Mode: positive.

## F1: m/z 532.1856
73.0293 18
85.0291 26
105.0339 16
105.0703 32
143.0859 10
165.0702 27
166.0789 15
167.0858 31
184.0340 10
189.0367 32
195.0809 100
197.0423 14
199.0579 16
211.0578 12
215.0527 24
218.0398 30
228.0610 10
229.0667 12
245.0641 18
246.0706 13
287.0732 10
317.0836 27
Small ions: 143.0859 C11H11+, 105.0703 C8H9+, 85.0291 C4H5O2+, 73.0293 C3H5O2+. No formula scored well. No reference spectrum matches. Retention time: 261 s.

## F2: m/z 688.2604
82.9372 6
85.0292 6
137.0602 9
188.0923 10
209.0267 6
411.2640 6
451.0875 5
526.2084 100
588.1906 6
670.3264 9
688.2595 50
Neutral losses: C6H10O5 to 526.2084. Small ions: 85.0292 C4H5O2+. Tentative formulas, best first: C34H42NO14+ (score 0.42, explains 77%). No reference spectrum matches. Retention time: 264 s.

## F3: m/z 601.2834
51.0563 1
53.9859 1
82.9211 1
85.0293 1 C4H5O2+
167.0704 1
249.1128 14 C14H17O4+
250.1155 14
250.7847 1
295.9249 1
372.7059 1
421.2198 3 C21H34NaO7+
423.2350 30 C21H36NaO7+
439.2301 1 C21H36NaO8+
462.2888 1
586.1666 1
601.2836 100 C27H46NaO13+ precursor
Ion formula probably C27H46NaO13+. Confidence 0.66. Retention time: 266 s.

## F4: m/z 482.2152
85.0290 1
91.0545 1
128.0621 4
133.0287 1
136.0371 2
138.0527 11 C5H9NNaO2+
154.0703 1
183.1180 1
190.0843 4 C9H13NNaO2+
236.0894 100 C10H15NNaO4+
269.1151 2
287.1276 1
303.0462 1
304.0539 4
305.0564 3
306.0590 5 C12H13NNaO7+
306.7000 1
318.0669 1
319.0708 1
320.0729 4
464.2021 2
482.2152 87 C25H33NNaO7+ precursor
Likely formula C25H33NO7 ([M+Na]+, ion C25H33NNaO7+). Likely class: Prenol lipids. This ion alone may not settle the call. Confidence 0.80. Retention time: 275 s.

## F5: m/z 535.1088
69.0344 2
81.0342 2
85.0291 8 C4H5O2+
97.0289 3
99.0444 2
105.0189 3
109.0288 6 C6H5O2+
127.0394 14 C6H7O3+
137.0599 22 C8H9O2+
145.0494 5 C6H9O4+
159.0287 5 C6H7O5+
161.0598 4 C10H9O2+
167.0704 5 C9H11O3+
168.0741 2
175.0755 2
181.0863 2
187.0766 2
193.0862 3
231.0505 2
287.0552 100 C15H11O6+
343.1492 2
373.1994 2
[M+H]+ of C24H22O14; probably UNII-Y21Y84KXUM, O=C(O)CC(=O)OCC1OC(Oc2c(-c3ccc(O)cc3)oc3cc(O)cc(O)c3c2=O)C(O)C(O)C1O or a near isomer. Likely class: Flavonoids. Confidence 0.74. Retention time: 278 s.
Ranked candidates for C24H22O14 [M+H]+: UNII-Y21Y84KXUM, O=C(O)CC(=O)OCC1OC(Oc2c(-c3ccc(O)cc3)oc3cc(O)cc(O)c3c2=O)C(O)C(O)C1O (0.74); not listed (0.26)

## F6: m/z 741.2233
69.0342 3
71.0499 18 C4H7O+
83.0498 17 C5H7O+
85.0290 43 C4H5O2+
95.0495 5 C6H7O+
111.0445 23 C6H7O2+
113.0602 4 C6H9O2+
127.0395 3
129.0549 27 C6H9O3+
147.0653 9 C6H11O4+
153.0548 9 C8H9O3+
157.0500 5 C7H9O4+
159.0653 4
171.0653 4 C8H11O4+
239.0915 22 C12H15O5+
257.1024 6 C12H17O6+
275.1128 6 C12H19O7+
303.0501 100 C15H11O7+
345.0606 6 C17H13O8+
413.0860 5 C21H17O9+
431.0983 4
449.1081 8 C21H21O11+
Tentatively CC1OC(OC2C(C)OC(Oc3c(-c4ccc(O)c(O)c4)oc4cc(O)cc(O)c4c3=O)C(OC3OC(C)C(O)C(O)C3O)C2O)C(O)C(O)C1O or a related isomer (C33H40O19, [M+H]+). Likely class: Flavonoids. Confidence 0.52. Retention time: 279 s.

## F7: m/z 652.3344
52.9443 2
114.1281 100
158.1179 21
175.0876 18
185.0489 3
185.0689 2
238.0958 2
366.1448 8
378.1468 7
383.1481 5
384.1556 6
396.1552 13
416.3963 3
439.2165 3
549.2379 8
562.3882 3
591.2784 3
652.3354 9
Small ions: 158.1179 C8H16NO2+, 114.1281 C7H16N+. No formula scored well. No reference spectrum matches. Retention time: 279 s.

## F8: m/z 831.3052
60.0475 4
185.0428 6 C6H10NaO5+
189.0526 42 C9H10NaO3+
194.8264 4
352.1132 38 C15H21NaO8+•
431.1780 6
444.1761 12
591.2021 10
606.1363 4
606.2289 100
669.2475 8
670.2637 6
675.0969 6
831.3044 99 C39H52NaO18+ precursor
Likely formula C39H52O18 ([M+Na]+, ion C39H52NaO18+). Likely class: Lignan glycosides. This scan alone may not settle the call. Confidence 0.86. Retention time: 280 s.

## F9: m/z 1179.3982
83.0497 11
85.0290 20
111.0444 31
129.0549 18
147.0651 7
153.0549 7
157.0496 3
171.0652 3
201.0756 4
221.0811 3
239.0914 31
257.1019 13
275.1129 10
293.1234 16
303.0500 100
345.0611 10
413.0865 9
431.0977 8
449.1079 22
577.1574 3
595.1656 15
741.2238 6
Small ions: 153.0549 C8H9O3+, 129.0549 C6H9O3+, 111.0444 C6H7O2+, 85.0290 C4H5O2+, 83.0497 C5H7O+. No formula scored well. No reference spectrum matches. Retention time: 281 s.

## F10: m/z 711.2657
137.0598 20 C8H9O2+
147.0441 10 C9H7O2+
153.0546 13 C8H9O3+
161.0597 13 C10H9O2+
163.0755 20 C10H11O2+
167.0704 100 C9H11O3+
175.0755 75 C11H11O2+
179.0704 11 C10H11O3+
187.0756 20 C12H11O2+
191.0706 19 C11H11O3+
193.0861 49 C11H13O3+
199.0759 15 C13H11O2+
307.0965 14 C19H15O4+
311.1273 10 C19H19O4+
319.0966 31 C20H15O4+
321.1123 27 C20H17O4+
339.1235 34 C20H19O5+
340.1309 17 C20H20O5+•
341.1393 18 C20H21O5+
351.1221 31 C21H19O5+
352.1313 12 C21H20O5+•
353.1379 32 C21H21O5+
Ion formula probably C37H43O14+. Confidence 0.88. Retention time: 291 s.

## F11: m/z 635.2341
97.0290 23 C5H5O2+
115.0395 8 C5H7O3+
127.0392 17 C6H7O3+
137.0598 100 C8H9O2+
145.0496 21 C6H9O4+
161.0599 18 C10H9O2+
163.0755 25 C10H11O2+
175.0756 84 C11H11O2+
187.0751 10 C12H11O2+
199.0756 22 C13H11O2+
251.1069 6 C17H15O2+
263.1069 6 C18H15O2+
279.1019 20 C18H15O3+
291.1016 21 C19H15O3+
292.1098 10
295.1326 6 C19H19O3+
311.1278 71 C19H19O4+
323.1278 66 C20H19O4+
325.1432 12 C20H21O4+
576.2943 4
607.3660 7
635.2355 4 C31H39O14+ precursor
Tentatively COc1cc(C2Oc3c(OC)cc(C=CCO)cc3C2CO)ccc1OC1OC(CO)C(O)C(O)C1OC1OCC(O)(CO)C1O or a related isomer (C31H40O15, [M+H-H2O]+). Confidence 0.52. Retention time: 292 s.
Ranked candidates for C31H40O15 [M+H-H2O]+: COc1cc(C2Oc3c(OC)cc(C=CCO)cc3C2CO)ccc1OC1OC(CO)C(O)C(O)C1OC1OCC(O)(CO)C1O (0.49); COc1cc(C2Oc3c(OC)cc(C=CCOC4OC(CO)C(O)C(O)C4OC4OCC(O)(CO)C4O)cc3C2CO)ccc1O (0.17); COc1cc(C2Oc3c(OC)cc(C=CCOC4OC(COC5OCC(O)(CO)C5O)C(O)C(O)C4O)cc3C2CO)ccc1O (0.04); not listed (0.30)

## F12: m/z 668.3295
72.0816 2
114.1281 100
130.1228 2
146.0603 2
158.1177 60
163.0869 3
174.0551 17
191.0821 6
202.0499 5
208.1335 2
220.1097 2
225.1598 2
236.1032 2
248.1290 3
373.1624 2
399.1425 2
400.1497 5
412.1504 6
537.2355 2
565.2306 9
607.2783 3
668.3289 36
Small ions: 158.1177 C8H16NO2+, 114.1281 C7H16N+. No formula scored well. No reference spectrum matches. Retention time: 293 s.

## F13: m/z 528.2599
82.9278 1
107.0407 1
132.1276 1
166.0855 1 C9H12NO2+
184.0970 28 C9H14NO3+
186.1123 4 C9H16NO3+
187.9781 1
197.0419 2
284.1492 20 C14H22NO5+
357.8996 1
405.1322 1
528.2596 100 C29H38NO8+ precursor
Ion formula probably C29H38NO8+. Confidence 0.75. Retention time: 293 s.

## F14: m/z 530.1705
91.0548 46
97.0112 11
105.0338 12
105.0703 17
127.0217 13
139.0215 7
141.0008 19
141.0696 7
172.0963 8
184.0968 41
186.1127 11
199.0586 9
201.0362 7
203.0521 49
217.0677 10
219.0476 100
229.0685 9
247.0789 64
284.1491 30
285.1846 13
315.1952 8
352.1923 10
Small ions: 141.0696 C11H9+, 105.0703 C8H9+, 91.0548 C7H7+. Commonly read as 91.0548 (benzyl or tropylium), though other structures fit. Tentative formulas, best first: C23H32NO11S+ (score 0.28, explains 100%). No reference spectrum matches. Retention time: 294 s.

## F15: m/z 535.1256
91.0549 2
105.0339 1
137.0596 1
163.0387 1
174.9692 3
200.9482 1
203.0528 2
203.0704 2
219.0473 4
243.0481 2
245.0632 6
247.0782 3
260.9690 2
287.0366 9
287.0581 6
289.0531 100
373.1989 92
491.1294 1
Tentative formulas, best first: C25H30Cl2NaO7+ (score 0.24, explains 97%). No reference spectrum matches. Retention time: 294 s.

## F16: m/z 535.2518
127.0395 1
159.0292 1
163.0391 1
174.9690 2
200.9482 1
203.0521 1
219.0479 1
245.0633 1
247.0779 1
260.9701 2
287.0332 2
287.0553 5 C15H11O6+
289.0531 27 C9H14NaO9+
343.1903 1
373.1988 39 C20H30NaO5+
491.1361 1
535.2520 100 C26H40NaO10+ precursor
Ion formula probably C26H40NaO10+. Confidence 0.65. Retention time: 295 s.

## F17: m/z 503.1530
73.0291 17 C3H5O2+
137.0599 15 C8H9O2+
161.0600 13 C10H9O2+
167.0704 70 C9H11O3+
175.0757 47 C11H11O2+
187.0753 17 C12H11O2+
191.0703 9 C11H11O3+
193.0866 15 C11H13O3+
199.0756 13 C13H11O2+
227.0524 6 C8H12NaO6+
243.0484 12 C8H12NaO7+
245.0634 15 C8H14NaO7+
271.0421 9 C9H12NaO8+
281.1174 6 C18H17O3+
287.0373 46 C9H12NaO9+
289.0535 74 C9H14NaO9+
309.1108 10
321.1120 17 C20H17O4+
341.1385 18 C20H21O5+
353.1378 16
459.1619 22 C22H28NaO9+ (CO2 lost)
503.1526 100 C23H28NaO11+ precursor
Ion formula probably C23H28NaO11+. Confidence 0.59. Retention time: 295 s.

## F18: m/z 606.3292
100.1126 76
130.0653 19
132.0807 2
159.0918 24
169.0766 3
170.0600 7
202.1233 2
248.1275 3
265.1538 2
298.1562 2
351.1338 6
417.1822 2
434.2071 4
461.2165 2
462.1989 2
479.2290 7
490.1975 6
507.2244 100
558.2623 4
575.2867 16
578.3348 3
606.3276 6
Neutral losses: CH5N to 575.2867. Small ions: 159.0918 C10H11N2+, 130.0653 C9H8N+, 100.1126 C6H14N+. Commonly read as 159.0918 (tryptophan immonium), 130.0653 (indole methylene), though other structures fit. No formula scored well. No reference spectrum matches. Retention time: 296 s.

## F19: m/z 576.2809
71.9500 2
99.0444 8 C5H7O2+
100.0762 5 C5H10NO+
112.9144 2
116.0712 3
128.0709 100 C6H10NO2+
175.1126 2
255.2560 2
299.7464 2
316.1898 4
362.1970 16
432.2330 2
460.2322 3
478.2415 10
530.2742 11 C30H36N5O4+ (CH2O2 lost)
576.2806 95 C31H38N5O6+ precursor
Likely formula C31H37N5O6 ([M+H]+, ion C31H38N5O6+). This scan alone may not settle the call. Confidence 0.74. Retention time: 296 s.

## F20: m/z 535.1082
69.0342 3
81.0343 2
85.0291 10 C4H5O2+
87.0083 1
97.0289 2
99.0445 2
105.0187 4 C3H5O4+
109.0288 6 C6H5O2+
127.0393 14 C6H7O3+
129.0187 1
137.0600 1
145.0497 3
147.0292 1
159.0289 6 C6H7O5+
231.0494 2
245.0636 2
287.0557 100 C15H11O6+
289.0530 15
373.1994 1
[M+H]+ of C24H22O14; probably UNII-Y21Y84KXUM, O=C(O)CC(=O)OCC1OC(Oc2c(-c3ccc(O)cc3)oc3cc(O)cc(O)c3c2=O)C(O)C(O)C1O or a near isomer. Likely class: Flavonoids. Confidence 0.75. Retention time: 302 s.
Ranked candidates for C24H22O14 [M+H]+: UNII-Y21Y84KXUM, O=C(O)CC(=O)OCC1OC(Oc2c(-c3ccc(O)cc3)oc3cc(O)cc(O)c3c2=O)C(O)C(O)C1O (0.75); not listed (0.25)

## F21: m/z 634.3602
58.0660 1
60.0816 10 C3H10N+
114.1280 6 C7H16N+
130.0653 8 C9H8N+
132.0810 1
159.0918 11 C10H11N2+
170.0602 3 C11H8NO+
173.1077 1
173.1650 13 C9H21N2O+
180.1386 1
199.0867 2 C12H11N2O+
208.1331 2
351.1339 5 C20H19N2O4+
389.2075 1
405.1808 2
519.2988 2
530.2621 1
547.2922 3 C31H39N4O5+ (C4H9NO lost)
558.2603 6
575.2867 32 C32H39N4O6+ (C3H9N lost)
606.3652 55 C34H48N5O5+ (CO lost)
634.3601 100 C35H48N5O6+ precursor
Ion formula probably C35H48N5O6+. Likely class: Carboxylic acids and derivatives. Confidence 0.85. Retention time: 305 s.

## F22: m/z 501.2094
137.0599 2
139.0364 5 C5H8NaO3+
163.0388 2
185.0593 2
199.0757 3 C13H11O2+
237.0733 56 C10H14NaO5+
243.0482 6 C8H12NaO7+
245.0635 11 C8H14NaO7+
253.0843 2
269.1155 2
287.0374 23 C9H12NaO9+
287.0686 2
287.1266 3
289.0531 45 C9H14NaO9+
311.1284 2
319.0970 7
321.1136 2
339.1226 3
351.1236 7
415.1368 2
457.1479 12 C22H26NaO9+ (C3H8 lost)
501.2101 100 C25H34NaO9+ precursor
Ion formula probably C25H34NaO9+. Confidence 0.84. Retention time: 306 s.

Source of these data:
Sample origin: Liatris spicata
Instrument: Orbitrap Fusion
Sample: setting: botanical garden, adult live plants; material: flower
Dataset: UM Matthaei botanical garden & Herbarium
